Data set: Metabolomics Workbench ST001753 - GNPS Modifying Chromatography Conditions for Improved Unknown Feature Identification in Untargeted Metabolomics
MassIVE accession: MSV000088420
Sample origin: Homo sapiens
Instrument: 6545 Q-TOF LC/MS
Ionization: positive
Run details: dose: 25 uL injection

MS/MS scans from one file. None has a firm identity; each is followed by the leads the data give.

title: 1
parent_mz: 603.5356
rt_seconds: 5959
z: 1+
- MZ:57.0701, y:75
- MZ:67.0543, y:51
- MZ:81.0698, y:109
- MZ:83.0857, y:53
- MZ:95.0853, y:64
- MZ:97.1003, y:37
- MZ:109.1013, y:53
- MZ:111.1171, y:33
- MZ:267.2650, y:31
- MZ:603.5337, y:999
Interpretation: Ion C39H71O4+, likely [M+H-H2O]+ of C39H72O5; structure open. Class: Glycerolipids. (p = 0.87).
Peaks:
  603.5337 = C39H71O4+ (precursor)
  111.1171 = C8H15+
  109.1013 = C8H13+
  97.1003 = C7H13+
  95.0853 = C7H11+
  83.0857 = C6H11+
  81.0698 = C6H9+
  67.0543 = C5H7+
  57.0701 = C4H9+

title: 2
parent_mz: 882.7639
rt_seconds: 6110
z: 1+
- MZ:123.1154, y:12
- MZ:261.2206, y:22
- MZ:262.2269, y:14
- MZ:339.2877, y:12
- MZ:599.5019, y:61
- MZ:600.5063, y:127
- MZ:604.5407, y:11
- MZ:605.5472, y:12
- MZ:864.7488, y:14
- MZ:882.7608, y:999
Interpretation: Mass differences fit H2O to 864.7488. Formula: undetermined. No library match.

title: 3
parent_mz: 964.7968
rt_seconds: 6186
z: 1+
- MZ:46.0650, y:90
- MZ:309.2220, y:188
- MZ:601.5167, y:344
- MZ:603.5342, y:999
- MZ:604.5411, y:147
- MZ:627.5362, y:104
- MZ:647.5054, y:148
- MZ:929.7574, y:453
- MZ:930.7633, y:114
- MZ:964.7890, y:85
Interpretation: Mass differences fit H2O + NH3 to 929.7574. Small ions: 46.0650 C2H8N+. Formula: undetermined. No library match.

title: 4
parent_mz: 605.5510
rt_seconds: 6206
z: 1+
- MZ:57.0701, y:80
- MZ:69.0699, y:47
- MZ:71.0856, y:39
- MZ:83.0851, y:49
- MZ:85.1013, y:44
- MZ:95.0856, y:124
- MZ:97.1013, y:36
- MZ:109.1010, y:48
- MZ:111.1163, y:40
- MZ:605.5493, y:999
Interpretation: Tentative composition C39H73O4+.
Peaks:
  605.5493 = C39H73O4+ (precursor)
  111.1163 = C8H15+
  109.1010 = C8H13+
  97.1013 = C7H13+
  95.0856 = C7H11+
  85.1013 = C6H13+
  83.0851 = C6H11+
  71.0856 = C5H11+
  69.0699 = C5H9+
  57.0701 = C4H9+

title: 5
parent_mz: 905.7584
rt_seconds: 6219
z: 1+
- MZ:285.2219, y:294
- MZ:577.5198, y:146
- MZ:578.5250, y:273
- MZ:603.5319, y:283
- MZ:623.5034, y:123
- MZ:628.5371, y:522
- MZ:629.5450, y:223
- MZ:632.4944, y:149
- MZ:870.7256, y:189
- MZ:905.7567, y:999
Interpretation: Formula: undetermined. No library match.

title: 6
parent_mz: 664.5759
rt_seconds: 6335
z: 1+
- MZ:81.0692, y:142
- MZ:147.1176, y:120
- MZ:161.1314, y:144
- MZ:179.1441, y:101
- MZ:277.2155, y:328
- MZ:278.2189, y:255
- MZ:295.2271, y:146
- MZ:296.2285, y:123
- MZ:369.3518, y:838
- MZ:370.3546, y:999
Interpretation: Ion formula C45H75O3+; adduct and structure open. What was isolated is the M+1 isotope of that ion.

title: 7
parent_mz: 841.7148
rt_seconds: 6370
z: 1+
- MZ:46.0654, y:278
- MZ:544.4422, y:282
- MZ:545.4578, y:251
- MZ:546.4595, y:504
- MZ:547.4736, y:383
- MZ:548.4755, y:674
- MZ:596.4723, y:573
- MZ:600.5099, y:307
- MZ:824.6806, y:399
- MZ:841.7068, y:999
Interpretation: Small ions: 46.0654 C2H8N+. Formula: undetermined. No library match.

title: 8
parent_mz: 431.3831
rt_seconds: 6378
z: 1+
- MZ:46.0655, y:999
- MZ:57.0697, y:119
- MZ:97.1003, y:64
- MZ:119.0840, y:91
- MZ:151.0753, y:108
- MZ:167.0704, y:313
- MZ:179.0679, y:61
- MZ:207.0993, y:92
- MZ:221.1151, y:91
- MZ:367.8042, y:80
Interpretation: Small ions: 167.0704 C9H11O3+, 151.0753 C9H11O2+, 57.0697 C4H9+, 46.0655 C2H8N+. Formula: undetermined. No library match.
